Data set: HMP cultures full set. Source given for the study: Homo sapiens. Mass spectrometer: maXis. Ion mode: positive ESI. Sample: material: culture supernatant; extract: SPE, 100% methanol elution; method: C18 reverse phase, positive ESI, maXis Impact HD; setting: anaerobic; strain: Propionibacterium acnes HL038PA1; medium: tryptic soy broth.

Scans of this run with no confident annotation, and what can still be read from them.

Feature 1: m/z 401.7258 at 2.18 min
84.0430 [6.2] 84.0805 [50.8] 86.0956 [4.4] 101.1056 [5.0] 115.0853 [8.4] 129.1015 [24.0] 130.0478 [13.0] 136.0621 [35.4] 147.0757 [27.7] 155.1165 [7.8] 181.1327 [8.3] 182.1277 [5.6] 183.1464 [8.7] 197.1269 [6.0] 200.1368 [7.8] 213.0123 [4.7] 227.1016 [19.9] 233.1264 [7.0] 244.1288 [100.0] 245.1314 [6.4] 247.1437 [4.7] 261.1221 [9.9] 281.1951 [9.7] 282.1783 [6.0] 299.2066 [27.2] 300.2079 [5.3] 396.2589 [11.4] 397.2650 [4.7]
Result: Small ions: 115.0853 C5H11N2O+, 84.0805 C5H10N+. Possible markers: 84.0805 (lysine or pipecolate immonium).

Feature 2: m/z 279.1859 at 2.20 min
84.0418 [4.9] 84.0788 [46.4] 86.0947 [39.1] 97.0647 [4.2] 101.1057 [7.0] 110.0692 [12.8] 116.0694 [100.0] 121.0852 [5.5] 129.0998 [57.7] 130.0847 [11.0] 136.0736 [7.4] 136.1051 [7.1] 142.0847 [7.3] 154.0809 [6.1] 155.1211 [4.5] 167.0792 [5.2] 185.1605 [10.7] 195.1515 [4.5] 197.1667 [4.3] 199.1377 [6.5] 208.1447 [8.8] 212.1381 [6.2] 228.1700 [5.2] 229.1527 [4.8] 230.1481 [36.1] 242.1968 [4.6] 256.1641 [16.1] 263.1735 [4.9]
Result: Best ion formula, uncertain: C19H23N2+. A better scan would help confirm this. Some main peaks are unassigned, so the spectrum may be mixed.

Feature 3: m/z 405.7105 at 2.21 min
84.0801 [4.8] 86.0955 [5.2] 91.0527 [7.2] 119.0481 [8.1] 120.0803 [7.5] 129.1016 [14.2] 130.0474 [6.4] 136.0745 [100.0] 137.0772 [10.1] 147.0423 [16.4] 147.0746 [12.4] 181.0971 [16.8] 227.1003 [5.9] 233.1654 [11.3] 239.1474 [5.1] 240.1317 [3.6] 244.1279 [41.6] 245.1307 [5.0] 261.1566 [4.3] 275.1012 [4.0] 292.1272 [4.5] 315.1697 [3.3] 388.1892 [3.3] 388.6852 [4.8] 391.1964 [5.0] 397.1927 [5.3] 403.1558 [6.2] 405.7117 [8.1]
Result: Small ions: 120.0803 C8H10N+, 86.0955 C5H12N+.

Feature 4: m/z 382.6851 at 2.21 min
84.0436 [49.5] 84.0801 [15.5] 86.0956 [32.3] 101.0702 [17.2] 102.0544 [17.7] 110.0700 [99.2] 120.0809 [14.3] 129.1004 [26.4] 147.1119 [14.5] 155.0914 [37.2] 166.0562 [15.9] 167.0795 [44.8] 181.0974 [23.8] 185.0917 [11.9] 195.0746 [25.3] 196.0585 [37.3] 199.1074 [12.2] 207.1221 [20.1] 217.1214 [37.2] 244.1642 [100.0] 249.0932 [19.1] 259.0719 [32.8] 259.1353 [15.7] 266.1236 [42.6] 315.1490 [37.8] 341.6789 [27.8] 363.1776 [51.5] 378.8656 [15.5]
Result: Small ions: 147.1119 C6H15N2O2+, 120.0809 C8H10N+, 102.0544 C4H8NO2+, 101.0702 C4H9N2O+, 86.0956 C5H12N+, 84.0801 C5H10N+, 84.0436 C4H6NO+. Possible markers: 86.0956 (leucine or isoleucine immonium), 84.0801 (lysine or pipecolate immonium), 84.0436 (glutamate or glutamine fragment).

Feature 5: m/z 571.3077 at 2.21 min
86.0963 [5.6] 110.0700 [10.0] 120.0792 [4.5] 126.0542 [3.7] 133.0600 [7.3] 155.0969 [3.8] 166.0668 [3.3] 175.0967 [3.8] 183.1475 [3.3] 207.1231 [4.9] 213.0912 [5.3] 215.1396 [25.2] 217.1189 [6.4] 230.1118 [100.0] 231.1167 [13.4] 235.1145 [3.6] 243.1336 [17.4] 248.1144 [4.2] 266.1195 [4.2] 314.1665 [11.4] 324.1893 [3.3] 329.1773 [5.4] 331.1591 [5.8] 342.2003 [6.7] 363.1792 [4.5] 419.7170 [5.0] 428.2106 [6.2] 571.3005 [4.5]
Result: Tentatively CCC(C)C(NC(=O)C(N)CCC(=O)O)C(=O)NC(C(=O)N1CCCC1C(=O)NC(CC(N)=O)C(=O)O)C(C)C or a related isomer (C25H42N6O9, [M+H]+). Confidence 0.51.
Chance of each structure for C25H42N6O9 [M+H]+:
- CCC(C)C(NC(=O)C(N)CCC(=O)O)C(=O)NC(C(=O)N1CCCC1C(=O)NC(CC(N)=O)C(=O)O)C(C)C, p=13%
- none of these, p=87%
Assigned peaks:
- 571.3005 C25H43N6O9+ (precursor)
- 428.2106 C18H30N5O7+ (loss of C7H13NO2)
- 342.2003 C16H28N3O5+
- 331.1591 C13H23N4O6+
- 248.1144 C11H14N5O2+
- 230.1118 C9H16N3O4+
- 215.1396 C10H19N2O3+
- 213.0912 C14H13O2+
- 133.0600 C4H9N2O3+
- 120.0792 C8H10N+
- 110.0700 C5H8N3+
- 86.0963 C5H12N+

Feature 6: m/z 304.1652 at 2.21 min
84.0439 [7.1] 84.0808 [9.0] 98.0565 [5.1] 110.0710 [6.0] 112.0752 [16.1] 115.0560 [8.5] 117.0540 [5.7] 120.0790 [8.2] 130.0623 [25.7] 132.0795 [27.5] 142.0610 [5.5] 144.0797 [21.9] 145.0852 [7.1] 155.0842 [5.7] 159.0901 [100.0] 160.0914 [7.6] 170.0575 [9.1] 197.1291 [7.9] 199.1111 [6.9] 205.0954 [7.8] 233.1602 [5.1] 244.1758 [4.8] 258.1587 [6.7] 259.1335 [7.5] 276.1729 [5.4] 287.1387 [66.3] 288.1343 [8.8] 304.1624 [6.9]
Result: Tentatively tryptophylvaline, CC(C)C(NC(=O)C(N)Cc1c[nH]c2ccccc12)C(=O)O or a related isomer (C16H21N3O3, [M+H]+). Confidence 0.52.
Chance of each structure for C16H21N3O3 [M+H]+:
- tryptophylvaline, CC(C)C(NC(=O)C(N)Cc1c[nH]c2ccccc12)C(=O)O, p=52%
- Val-trp, CC(C)C(N)C(=O)NC(Cc1c[nH]c2ccccc12)C(=O)O, p=11%
- none of these, p=37%
Assigned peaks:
- 304.1624 C16H22N3O3+ (precursor)
- 288.1343 C15H18N3O3+ (loss of CH4)
- 287.1387 C16H19N2O3+ (loss of NH3)
- 258.1587 C15H20N3O+ (loss of CH2O2)
- 205.0954 C11H13N2O2+ (loss of C5H9NO)
- 199.1111 C14H15O+ (loss of C2H7N3O2)
- 197.1291 C10H17N2O2+ (loss of C6H5NO)
- 159.0901 C10H11N2+ (loss of C6H11NO3)
- 155.0842 C12H11+ (loss of C4H11N3O3)
- 144.0797 C10H10N+ (loss of C6H12N2O3)
- 142.0610 C5H8N3O2+ (loss of C11H14O)
- 132.0795 C9H10N+ (loss of C7H12N2O3)
- 117.0540 C5H9O3+ (loss of C11H13N3)
- 112.0752 C6H10NO+ (loss of C10H12N2O2)
- 110.0710 C5H8N3+ (loss of C11H14O3)
- 84.0808 C5H10N+
- 84.0439 C4H6NO+

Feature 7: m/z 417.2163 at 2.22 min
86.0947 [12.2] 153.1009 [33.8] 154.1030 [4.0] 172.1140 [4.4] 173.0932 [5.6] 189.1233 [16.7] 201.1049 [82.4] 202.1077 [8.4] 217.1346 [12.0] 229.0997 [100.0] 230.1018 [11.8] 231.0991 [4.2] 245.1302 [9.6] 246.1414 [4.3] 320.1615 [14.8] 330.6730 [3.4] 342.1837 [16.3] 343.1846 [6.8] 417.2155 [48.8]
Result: C18H33N4O5S+; most likely C18H32N4O5S as [M+H]+. No structure assigned. Class: Polypeptides. Confidence 0.85.
Chance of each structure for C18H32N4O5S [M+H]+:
- CSCCC(NC(=O)C1CCCN1)C(=O)NC(CC(C)C)C(=O)NCC(=O)O (in silico), p=12%
- none of these, p=88%
Assigned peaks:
- 417.2155 C18H33N4O5S+ (precursor)
- 342.1837 C16H28N3O3S+ (loss of C2H5NO2)
- 245.1302 C11H21N2O2S+ (loss of C7H12N2O3)
- 201.1049 C9H17N2OS+
- 189.1233 C8H17N2O3+
- 172.1140 C9H18NS+
- 153.1009 C8H13N2O+

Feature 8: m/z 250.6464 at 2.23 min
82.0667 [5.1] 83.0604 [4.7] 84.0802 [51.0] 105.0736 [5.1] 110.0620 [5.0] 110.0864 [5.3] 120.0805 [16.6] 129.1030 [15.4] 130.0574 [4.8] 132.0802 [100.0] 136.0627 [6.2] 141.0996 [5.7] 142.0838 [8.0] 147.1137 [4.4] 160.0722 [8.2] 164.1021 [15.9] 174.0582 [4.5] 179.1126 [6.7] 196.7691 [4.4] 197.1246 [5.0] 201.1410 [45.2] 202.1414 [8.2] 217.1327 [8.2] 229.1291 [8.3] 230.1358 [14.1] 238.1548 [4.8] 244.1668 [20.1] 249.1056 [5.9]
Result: Not annotated.

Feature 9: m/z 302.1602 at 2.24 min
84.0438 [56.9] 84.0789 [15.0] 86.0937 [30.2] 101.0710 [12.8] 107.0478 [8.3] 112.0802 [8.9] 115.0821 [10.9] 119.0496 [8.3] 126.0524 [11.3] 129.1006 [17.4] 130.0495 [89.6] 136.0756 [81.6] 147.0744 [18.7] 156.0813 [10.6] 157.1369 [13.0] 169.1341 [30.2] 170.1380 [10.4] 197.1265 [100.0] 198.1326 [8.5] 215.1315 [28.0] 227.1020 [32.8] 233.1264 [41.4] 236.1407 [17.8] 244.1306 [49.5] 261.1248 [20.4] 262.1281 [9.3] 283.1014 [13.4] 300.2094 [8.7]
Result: Small ions: 169.1341 C9H17N2O+, 156.0813 C11H10N+, 130.0495 C5H8NO3+, 101.0710 C4H9N2O+, 84.0438 C4H6NO+. Possible markers: 84.0438 (glutamate or glutamine fragment).

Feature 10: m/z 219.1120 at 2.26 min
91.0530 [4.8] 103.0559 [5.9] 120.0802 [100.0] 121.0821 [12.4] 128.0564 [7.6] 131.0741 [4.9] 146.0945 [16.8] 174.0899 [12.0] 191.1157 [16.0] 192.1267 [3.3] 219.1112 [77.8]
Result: C12H15N2O2+; most likely C12H14N2O2 as [M+H]+. No structure assigned. Class: Carboxylic acids and derivatives. A better scan would help confirm this. Confidence 0.92.
Chance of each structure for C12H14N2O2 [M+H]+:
- Cyclo(L-Phe-Ala), CC1NC(=O)C(Cc2ccccc2)NC1=O, p=47%
- none of these, p=53%
Assigned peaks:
- 219.1112 C12H15N2O2+ (precursor)
- 174.0899 C11H12NO+ (loss of CH3NO)
- 120.0802 C8H10N+ (loss of C4H5NO2)
- 91.0530 C7H7+ (loss of C5H8N2O2)

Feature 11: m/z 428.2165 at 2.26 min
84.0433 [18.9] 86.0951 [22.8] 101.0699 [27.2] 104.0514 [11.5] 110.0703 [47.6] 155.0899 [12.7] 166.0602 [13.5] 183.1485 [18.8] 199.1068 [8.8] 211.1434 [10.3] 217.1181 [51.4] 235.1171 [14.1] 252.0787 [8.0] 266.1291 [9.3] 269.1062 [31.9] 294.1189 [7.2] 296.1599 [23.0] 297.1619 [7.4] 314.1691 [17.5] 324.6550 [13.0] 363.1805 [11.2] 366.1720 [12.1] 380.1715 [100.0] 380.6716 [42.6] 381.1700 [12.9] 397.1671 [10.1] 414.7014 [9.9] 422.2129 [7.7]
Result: Small ions: 101.0699 C4H9N2O+, 86.0951 C5H12N+. Possible markers: 86.0951 (leucine or isoleucine immonium).

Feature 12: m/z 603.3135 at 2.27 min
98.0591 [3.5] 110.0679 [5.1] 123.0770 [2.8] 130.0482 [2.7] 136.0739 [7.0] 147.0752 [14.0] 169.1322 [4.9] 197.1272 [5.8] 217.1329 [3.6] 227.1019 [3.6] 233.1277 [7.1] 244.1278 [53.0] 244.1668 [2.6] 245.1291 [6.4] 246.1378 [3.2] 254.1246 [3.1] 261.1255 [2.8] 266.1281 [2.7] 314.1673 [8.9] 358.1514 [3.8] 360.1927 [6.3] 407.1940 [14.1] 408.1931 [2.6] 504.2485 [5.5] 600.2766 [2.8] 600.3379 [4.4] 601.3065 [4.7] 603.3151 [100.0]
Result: [M+H]+ of C29H42N6O8; probably CC(C)C(N)C(=O)N1CCCC1C(=O)NC(Cc1ccc(O)cc1)C(=O)N1CCCC1C(=O)NC(CCC(N)=O)C(=O)O or a near isomer. Class: Polypeptides. Confidence 0.76.
Chance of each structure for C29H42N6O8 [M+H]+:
- CC(C)C(N)C(=O)N1CCCC1C(=O)NC(Cc1ccc(O)cc1)C(=O)N1CCCC1C(=O)NC(CCC(N)=O)C(=O)O, p=76%
- none of these, p=24%
Assigned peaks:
- 603.3151 C29H43N6O8+ (precursor)
- 314.1673 C9H24N5O7+
- 266.1281 C16H16N3O+
- 261.1255 C19H17O+
- 244.1278 C10H18N3O4+
- 233.1277 C13H17N2O2+
- 217.1329 C13H17N2O+
- 197.1272 C10H17N2O2+
- 169.1322 C9H17N2O+
- 147.0752 C5H11N2O3+
- 136.0739 C6H8N4+•
- 123.0770 C3H11N2O3+
- 98.0591 C5H8NO+

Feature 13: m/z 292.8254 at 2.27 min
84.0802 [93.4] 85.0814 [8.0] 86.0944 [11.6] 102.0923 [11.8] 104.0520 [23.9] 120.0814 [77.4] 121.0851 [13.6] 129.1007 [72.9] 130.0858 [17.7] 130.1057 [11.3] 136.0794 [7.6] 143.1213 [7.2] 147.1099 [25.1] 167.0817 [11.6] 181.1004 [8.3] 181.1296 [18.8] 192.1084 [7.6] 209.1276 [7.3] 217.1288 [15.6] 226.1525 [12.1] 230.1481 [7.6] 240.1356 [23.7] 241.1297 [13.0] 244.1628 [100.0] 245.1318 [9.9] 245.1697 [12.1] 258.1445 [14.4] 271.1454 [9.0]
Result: Small ions: 84.0802 C5H10N+. Possible markers: 84.0802 (lysine or pipecolate immonium).

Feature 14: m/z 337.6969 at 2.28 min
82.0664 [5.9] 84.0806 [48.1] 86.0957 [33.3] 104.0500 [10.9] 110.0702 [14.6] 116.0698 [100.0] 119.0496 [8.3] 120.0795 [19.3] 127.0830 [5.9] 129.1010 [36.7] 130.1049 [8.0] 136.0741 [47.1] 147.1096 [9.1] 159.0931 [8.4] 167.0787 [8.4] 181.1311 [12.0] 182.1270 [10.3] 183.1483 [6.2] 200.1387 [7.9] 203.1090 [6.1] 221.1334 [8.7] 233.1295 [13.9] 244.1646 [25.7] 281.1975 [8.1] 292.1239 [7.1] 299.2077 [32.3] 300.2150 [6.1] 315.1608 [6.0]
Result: Small ions: 116.0698 C5H10NO2+, 104.0500 C7H6N+, 86.0957 C5H12N+, 84.0806 C5H10N+. Possible markers: 86.0957 (leucine or isoleucine immonium), 84.0806 (lysine or pipecolate immonium).

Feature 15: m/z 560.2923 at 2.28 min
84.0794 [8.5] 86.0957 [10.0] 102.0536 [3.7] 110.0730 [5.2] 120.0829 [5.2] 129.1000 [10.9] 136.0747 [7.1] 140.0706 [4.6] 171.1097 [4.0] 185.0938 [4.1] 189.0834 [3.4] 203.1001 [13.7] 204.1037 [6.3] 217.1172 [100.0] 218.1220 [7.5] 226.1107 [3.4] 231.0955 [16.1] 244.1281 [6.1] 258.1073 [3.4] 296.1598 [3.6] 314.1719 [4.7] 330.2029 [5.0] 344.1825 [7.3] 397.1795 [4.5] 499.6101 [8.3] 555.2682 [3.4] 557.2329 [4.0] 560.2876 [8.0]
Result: Best ion formula, uncertain: C24H42N5O10+. Confidence 0.57.
Chance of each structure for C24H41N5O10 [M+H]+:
- CCC(C)C(NC(=O)C(CCC(=O)O)NC(=O)C(N)C(C)O)C(=O)N1CCCC1C(=O)NC(C(=O)O)C(C)O (in silico), p=11%
- none of these, p=89%
Assigned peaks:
- 560.2876 C24H42N5O10+ (precursor)
- 397.1795 C15H29N2O10+ (loss of C9H13N3)
- 344.1825 C15H26N3O6+
- 244.1281 C10H18N3O4+
- 217.1172 C9H17N2O4+
- 140.0706 C7H10NO2+
- 136.0747 C8H10NO+
- 86.0957 C5H12N+
- 84.0794 C5H10N+

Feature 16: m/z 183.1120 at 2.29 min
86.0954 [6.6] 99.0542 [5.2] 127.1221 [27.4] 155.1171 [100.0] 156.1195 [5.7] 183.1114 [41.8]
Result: C9H15N2O2+; most likely C9H14N2O2 as [M+H]+. No structure assigned. Confidence 0.77.
Chance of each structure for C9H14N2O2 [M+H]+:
- Cyclo(dehydroala-Leu), C=C1NC(=O)C(CC(C)C)NC1=O, p=25%
- Brevibactin B, CC=C1NC(=O)C(C(C)C)NC1=O, p=4%
- none of these, p=71%
Assigned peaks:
- 183.1114 C9H15N2O2+ (precursor)
- 155.1171 C8H15N2O+ (loss of CO)
- 127.1221 C7H15N2+ (loss of C2O2)
- 99.0542 C4H7N2O+ (loss of C5H8O)
- 86.0954 C5H12N+ (loss of C4H3NO2)

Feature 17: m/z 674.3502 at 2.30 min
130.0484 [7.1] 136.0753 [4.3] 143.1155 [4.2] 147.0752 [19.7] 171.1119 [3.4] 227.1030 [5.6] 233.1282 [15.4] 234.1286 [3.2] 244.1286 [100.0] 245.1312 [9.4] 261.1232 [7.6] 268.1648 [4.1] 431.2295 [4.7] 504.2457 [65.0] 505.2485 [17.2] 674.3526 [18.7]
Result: Tentatively CC(N)C(=O)NC(C(=O)N1CCCC1C(=O)NC(Cc1ccc(O)cc1)C(=O)N1CCCC1C(=O)NC(CCC(N)=O)C(=O)O)C(C)C or a related isomer (C32H47N7O9, [M+H]+). Confidence 0.51.
Chance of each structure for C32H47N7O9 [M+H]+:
- CC(N)C(=O)NC(C(=O)N1CCCC1C(=O)NC(Cc1ccc(O)cc1)C(=O)N1CCCC1C(=O)NC(CCC(N)=O)C(=O)O)C(C)C, p=51%
- none of these, p=49%
Assigned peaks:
- 674.3526 C32H48N7O9+ (precursor)
- 268.1648 C13H22N3O3+
- 261.1232 C14H17N2O3+
- 233.1282 C13H17N2O2+
- 147.0752 C5H11N2O3+
- 136.0753 C8H10NO+

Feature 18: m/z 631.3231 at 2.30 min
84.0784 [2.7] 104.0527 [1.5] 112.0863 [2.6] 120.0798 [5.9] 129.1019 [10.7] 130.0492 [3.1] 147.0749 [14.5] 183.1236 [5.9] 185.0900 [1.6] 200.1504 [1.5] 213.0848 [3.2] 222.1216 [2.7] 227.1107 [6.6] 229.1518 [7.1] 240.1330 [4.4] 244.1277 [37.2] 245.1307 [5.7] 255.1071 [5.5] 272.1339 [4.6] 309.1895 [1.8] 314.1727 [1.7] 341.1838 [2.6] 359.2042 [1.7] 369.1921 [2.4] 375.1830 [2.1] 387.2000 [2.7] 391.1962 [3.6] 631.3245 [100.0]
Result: Small ions: 147.0749 C5H11N2O3+, 130.0492 C5H8NO3+.

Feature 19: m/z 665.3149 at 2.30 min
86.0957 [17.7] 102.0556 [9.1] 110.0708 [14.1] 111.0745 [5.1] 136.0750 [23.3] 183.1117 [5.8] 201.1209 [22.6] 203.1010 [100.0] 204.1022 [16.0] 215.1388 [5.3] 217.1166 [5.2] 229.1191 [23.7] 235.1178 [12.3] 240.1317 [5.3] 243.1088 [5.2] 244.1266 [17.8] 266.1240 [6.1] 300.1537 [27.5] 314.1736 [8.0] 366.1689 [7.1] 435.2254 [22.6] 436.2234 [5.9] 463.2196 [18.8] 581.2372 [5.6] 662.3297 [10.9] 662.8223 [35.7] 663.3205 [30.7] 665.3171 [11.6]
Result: C30H45N6O11+; most likely C30H44N6O11 as [M+H]+. No structure assigned. Confidence 0.90.
Assigned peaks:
- 665.3171 C30H45N6O11+ (precursor)
- 581.2372 C28H33N6O8+ (loss of C2H12O3)
- 366.1689 C22H24NO4+
- 314.1736 C19H24NO3+
- 300.1537 C13H22N3O5+
- 243.1088 C9H15N4O4+
- 217.1166 C9H17N2O4+
- 215.1388 C10H19N2O3+
- 203.1010 C8H15N2O4+
- 183.1117 C9H15N2O2+
- 136.0750 C8H10NO+
- 110.0708 C5H8N3+
- 102.0556 C4H8NO2+
- 86.0957 C5H12N+
